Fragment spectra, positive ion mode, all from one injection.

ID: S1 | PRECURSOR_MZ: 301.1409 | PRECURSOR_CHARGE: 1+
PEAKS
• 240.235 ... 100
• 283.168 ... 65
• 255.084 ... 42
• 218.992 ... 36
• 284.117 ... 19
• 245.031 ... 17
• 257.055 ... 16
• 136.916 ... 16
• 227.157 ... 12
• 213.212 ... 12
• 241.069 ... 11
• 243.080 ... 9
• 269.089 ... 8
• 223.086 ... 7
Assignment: Ion formula probably C16H22NaO4+. Another ion of the same compound would help confirm this. Much of the strong signal is not assigned to this ion. RT 153 s.

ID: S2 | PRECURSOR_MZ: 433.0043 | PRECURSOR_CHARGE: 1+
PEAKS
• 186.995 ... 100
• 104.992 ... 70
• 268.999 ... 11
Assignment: Likely salt cluster ion: C10H15O10Na6+. Estimated probability 0.87. RT 156 s.

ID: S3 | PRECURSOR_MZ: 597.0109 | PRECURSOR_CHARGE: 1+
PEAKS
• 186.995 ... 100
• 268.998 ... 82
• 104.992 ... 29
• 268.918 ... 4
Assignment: Likely salt cluster ion: C14H21O14Na8+. Estimated probability 0.94. RT 159 s.

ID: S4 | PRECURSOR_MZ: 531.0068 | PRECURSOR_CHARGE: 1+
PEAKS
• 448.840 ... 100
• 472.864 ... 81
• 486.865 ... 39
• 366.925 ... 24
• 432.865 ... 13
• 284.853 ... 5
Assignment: Reads as inorganic or metal-containing ion. Estimated probability 0.80. RT 160 s.

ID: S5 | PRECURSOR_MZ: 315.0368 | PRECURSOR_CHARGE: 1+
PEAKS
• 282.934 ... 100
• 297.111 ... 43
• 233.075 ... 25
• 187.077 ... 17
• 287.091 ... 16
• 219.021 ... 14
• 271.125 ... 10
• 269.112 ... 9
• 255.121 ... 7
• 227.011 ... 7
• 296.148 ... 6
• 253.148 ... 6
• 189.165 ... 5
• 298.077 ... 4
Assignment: Reads as inorganic or metal-containing ion. This scan alone may not settle the call. Estimated probability 0.78. RT 160 s.

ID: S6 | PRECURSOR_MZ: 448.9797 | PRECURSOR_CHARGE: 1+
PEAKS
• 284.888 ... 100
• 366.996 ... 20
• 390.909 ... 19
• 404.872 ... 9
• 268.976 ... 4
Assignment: Reads as inorganic or metal-containing ion. Estimated probability 0.65. RT 163 s.

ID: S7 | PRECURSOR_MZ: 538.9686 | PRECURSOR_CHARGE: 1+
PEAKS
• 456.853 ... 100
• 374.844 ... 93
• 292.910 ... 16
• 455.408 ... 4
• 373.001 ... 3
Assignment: Reads as inorganic or metal-containing ion. Estimated probability 0.65. RT 164 s.

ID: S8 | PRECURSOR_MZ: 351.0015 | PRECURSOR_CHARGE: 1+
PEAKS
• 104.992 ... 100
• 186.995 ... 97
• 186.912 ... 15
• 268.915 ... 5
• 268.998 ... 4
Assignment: Likely salt cluster ion: C8H12O8Na5+. Estimated probability 0.97. RT 165 s.

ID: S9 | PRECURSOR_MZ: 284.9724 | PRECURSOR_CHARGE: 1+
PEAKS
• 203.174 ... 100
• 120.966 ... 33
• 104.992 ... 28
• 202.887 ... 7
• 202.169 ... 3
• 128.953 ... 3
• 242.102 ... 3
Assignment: Likely salt cluster ion: C6H9O6Na3K+. Estimated probability 0.96. RT 168 s.

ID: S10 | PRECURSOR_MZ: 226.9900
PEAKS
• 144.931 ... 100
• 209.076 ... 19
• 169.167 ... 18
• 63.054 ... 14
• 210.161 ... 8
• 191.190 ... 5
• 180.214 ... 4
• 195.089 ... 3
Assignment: Reads as inorganic or metal-containing ion. This scan alone may not settle the call. Estimated probability 0.78. RT 169 s.

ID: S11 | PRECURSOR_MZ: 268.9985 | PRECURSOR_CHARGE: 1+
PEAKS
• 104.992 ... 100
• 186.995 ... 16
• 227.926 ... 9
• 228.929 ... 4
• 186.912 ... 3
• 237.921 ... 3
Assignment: Likely salt cluster ion: C6H9O6Na4+. Estimated probability 0.97. RT 170 s.

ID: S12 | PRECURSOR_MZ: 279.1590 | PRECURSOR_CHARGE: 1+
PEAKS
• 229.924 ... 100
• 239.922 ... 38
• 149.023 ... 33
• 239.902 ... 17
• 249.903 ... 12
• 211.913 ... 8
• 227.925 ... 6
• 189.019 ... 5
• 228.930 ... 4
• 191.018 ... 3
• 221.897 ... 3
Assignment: Ion formula probably C16H23O4+. Much of the strong signal is not assigned to this ion. RT 172 s.

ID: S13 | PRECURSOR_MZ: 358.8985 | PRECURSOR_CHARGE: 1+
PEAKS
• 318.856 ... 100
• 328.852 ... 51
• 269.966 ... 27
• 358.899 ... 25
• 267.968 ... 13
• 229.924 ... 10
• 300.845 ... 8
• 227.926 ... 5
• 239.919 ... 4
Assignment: Reads as inorganic or metal-containing ion. Estimated probability 0.80. RT 175 s.

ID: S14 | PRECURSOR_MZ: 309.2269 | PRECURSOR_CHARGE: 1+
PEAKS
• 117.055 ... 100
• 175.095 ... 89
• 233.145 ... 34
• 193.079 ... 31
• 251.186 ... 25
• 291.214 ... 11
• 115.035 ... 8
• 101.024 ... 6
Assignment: Ion formula probably C15H33O6+. This scan alone may not settle the call. Much of the strong signal is not assigned to this ion. RT 177 s.

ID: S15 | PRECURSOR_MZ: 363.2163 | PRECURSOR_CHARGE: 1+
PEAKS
• 363.216 ... 100 C21H31O5+ precursor
• 327.195 ... 36 C21H27O3+ (loss of 2 H2O)
• 121.065 ... 33 C8H9O+
• 322.852 ... 33
• 309.185 ... 25 C21H25O2+ (loss of 3 H2O)
• 332.848 ... 17
• 267.174 ... 16 C19H23O+ (loss of C2H8O4)
• 345.205 ... 15 C21H29O4+ (loss of H2O)
• 271.964 ... 14
• 269.190 ... 13 C19H25O+ (loss of C2H6O4)
• 297.185 ... 10 C20H25O2+ (loss of CH6O3)
• 291.174 ... 7 C21H23O+ (loss of H8O4)
• 97.065 ... 6 C6H9O+
• 241.159 ... 6 C17H21O+
Assignment: [M+H]+ of C21H30O5; best candidate, uncertain: Hydrocortisone, CC12CCC(=O)C=C1CCC1C2C(O)CC2(C)C1CCC2(O)C(=O)CO. Estimated probability 0.57. RT 181 s.
Structure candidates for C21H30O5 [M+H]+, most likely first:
  Hydrocortisone, CC12CCC(=O)C=C1CCC1C2C(O)CC2(C)C1CCC2(O)C(=O)CO 57%
  CC12CCC(=O)C=C1CCC1(O)C2CCC2(C)C1CCC2(O)C(=O)CO 12%
  CC12CCC(=O)C=C1CCC1C3CCC(O)(C(=O)CO)C3(C)CCC12O 6%
  CC12CCC(=O)C=C1CCC1C2C(O)CC2(C)C1CCC21OC1(O)CO 6%
  18-hydroxycorticosterone, CC12CCC(=O)C=C1CCC1C2C(O)CC2(CO)C(C(=O)CO)CCC12 6%
  other 13%

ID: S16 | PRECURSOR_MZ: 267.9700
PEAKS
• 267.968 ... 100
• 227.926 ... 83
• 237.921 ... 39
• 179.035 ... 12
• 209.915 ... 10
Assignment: Reads as inorganic or metal-containing ion. Estimated probability 0.80. RT 184 s.

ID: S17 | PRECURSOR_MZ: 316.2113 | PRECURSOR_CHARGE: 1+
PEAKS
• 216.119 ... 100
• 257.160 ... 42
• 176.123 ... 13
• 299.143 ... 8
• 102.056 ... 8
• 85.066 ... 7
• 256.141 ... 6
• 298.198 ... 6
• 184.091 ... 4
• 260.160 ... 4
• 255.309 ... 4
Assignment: Ion formula probably C16H30NO5+. This scan alone may not settle the call. Much of the strong signal is not assigned to this ion. RT 191 s.

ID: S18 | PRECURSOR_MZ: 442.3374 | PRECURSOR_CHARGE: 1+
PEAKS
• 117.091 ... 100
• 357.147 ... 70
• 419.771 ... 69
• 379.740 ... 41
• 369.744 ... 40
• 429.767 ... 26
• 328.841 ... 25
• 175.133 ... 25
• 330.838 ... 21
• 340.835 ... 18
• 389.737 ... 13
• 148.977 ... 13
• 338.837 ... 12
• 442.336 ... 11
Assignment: [M+NH4]+ of C21H44O8; best candidate, uncertain: PPG (7), CC(O)COC(C)COC(C)COC(C)COC(C)COC(C)COC(C)CO. Much of the strong signal is not assigned to this ion. RT 192 s.

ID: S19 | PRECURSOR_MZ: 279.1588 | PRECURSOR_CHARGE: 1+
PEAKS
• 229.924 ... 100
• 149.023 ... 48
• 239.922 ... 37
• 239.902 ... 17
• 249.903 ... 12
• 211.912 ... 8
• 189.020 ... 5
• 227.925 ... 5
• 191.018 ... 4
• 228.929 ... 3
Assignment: Ion formula probably C16H23O4+. Much of the strong signal is not assigned to this ion. RT 197 s.

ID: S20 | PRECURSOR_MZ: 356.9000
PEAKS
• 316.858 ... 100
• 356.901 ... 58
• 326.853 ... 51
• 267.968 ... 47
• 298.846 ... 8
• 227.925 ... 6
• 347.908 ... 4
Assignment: Reads as inorganic or metal-containing ion. Estimated probability 0.80. RT 199 s.

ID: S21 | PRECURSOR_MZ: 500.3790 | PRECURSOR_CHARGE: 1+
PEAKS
• 117.091 ... 100 C6H13O2+
• 175.133 ... 41 C9H19O3+
• 233.175 ... 13 C12H25O4+
• 115.075 ... 10 C6H11O2+
• 454.681 ... 5
• 251.185 ... 4 C12H27O5+
• 464.673 ... 4
• 99.080 ... 3
Assignment: Likely PPG (8), CC(O)COC(C)COC(C)COC(C)COC(C)COC(C)COC(C)COC(C)CO (C24H50O9, [M+NH4]+). Estimated probability 0.75. RT 201 s.
Structure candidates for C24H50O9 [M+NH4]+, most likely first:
  PPG (8), CC(O)COC(C)COC(C)COC(C)COC(C)COC(C)COC(C)COC(C)CO 75%
  OCCCOCCCOCCCOCCCOCCCOCCCOCCCOCCCO 5%
  CC(O)COC(C)COC(C)COC(C)COCC(C)OCC(C)OCC(C)OCC(C)O 4%
  other 16%

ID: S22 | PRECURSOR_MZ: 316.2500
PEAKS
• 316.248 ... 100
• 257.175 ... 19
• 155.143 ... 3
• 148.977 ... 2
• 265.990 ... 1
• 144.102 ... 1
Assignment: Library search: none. No formula scored well. Small ions: 155.143 C10H19O+, 144.102 C7H14NO2+. RT 203 s.

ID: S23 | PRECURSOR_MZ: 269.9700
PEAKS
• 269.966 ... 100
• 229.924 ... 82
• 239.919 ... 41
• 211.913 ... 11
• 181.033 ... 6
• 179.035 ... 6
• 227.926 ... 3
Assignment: Reads as inorganic or metal-containing ion. Estimated probability 0.80. RT 205 s.

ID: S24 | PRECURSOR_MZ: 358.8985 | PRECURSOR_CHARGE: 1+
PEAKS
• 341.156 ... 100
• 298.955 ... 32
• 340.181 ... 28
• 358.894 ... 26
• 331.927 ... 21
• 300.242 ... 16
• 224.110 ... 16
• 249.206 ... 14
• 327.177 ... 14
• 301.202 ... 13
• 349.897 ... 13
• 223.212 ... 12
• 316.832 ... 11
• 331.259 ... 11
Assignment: Reads as inorganic or metal-containing ion. This scan alone may not settle the call. Estimated probability 0.78. RT 210 s.

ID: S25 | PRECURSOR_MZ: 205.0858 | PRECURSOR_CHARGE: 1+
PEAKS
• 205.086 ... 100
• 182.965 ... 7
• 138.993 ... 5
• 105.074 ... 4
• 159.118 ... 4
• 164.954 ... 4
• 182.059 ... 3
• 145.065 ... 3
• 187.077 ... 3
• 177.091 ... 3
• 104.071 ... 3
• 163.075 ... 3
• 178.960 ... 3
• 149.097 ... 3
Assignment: Ion formula probably C12H13O3+. This scan alone may not settle the call. RT 214 s.

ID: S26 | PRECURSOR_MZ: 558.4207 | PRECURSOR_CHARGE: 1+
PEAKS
• 117.091 ... 100 C6H13O2+
• 175.133 ... 42 C9H19O3+
• 318.856 ... 18
• 233.175 ... 15 C12H25O4+
• 115.075 ... 13 C6H11O2+
• 377.742 ... 10
• 534.786 ... 10
• 516.776 ... 9
• 367.746 ... 8
• 239.908 ... 7
• 328.853 ... 7
• 498.764 ... 6
• 237.909 ... 5
• 489.766 ... 5
Assignment: [M+NH4]+ of C27H56O10; best candidate, uncertain: PPG (9), CC(O)COC(C)COC(C)COC(C)COC(C)COC(C)COC(C)COC(C)COC(C)CO. Estimated probability 0.57. RT 218 s.
Structure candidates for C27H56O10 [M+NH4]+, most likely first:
  PPG (9), CC(O)COC(C)COC(C)COC(C)COC(C)COC(C)COC(C)COC(C)COC(C)CO 57%
  other 43%

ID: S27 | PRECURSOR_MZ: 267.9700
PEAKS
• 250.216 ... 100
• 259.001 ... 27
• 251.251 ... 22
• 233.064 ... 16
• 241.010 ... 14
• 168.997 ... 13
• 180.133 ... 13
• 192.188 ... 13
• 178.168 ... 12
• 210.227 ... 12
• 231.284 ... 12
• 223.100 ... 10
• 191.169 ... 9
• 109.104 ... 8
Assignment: Reads as inorganic or metal-containing ion. This scan alone may not settle the call. Estimated probability 0.78. RT 223 s.

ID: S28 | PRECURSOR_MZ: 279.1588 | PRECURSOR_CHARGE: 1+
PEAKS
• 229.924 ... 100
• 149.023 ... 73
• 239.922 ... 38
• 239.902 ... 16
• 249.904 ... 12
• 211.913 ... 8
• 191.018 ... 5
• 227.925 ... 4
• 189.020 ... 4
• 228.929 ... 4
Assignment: Ion formula probably C16H23O4+. Much of the strong signal is not assigned to this ion. RT 228 s.

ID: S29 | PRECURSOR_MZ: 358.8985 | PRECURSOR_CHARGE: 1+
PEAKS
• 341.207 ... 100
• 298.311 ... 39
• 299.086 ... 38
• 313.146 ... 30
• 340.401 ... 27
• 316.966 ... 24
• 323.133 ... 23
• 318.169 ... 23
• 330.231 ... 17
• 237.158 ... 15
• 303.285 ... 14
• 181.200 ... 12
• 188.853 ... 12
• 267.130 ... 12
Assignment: Reads as inorganic or metal-containing ion. This scan alone may not settle the call. Estimated probability 0.78. RT 236 s.

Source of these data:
Source: Homo sapiens
Mass spectrometer: LTQ Velos ETD
Study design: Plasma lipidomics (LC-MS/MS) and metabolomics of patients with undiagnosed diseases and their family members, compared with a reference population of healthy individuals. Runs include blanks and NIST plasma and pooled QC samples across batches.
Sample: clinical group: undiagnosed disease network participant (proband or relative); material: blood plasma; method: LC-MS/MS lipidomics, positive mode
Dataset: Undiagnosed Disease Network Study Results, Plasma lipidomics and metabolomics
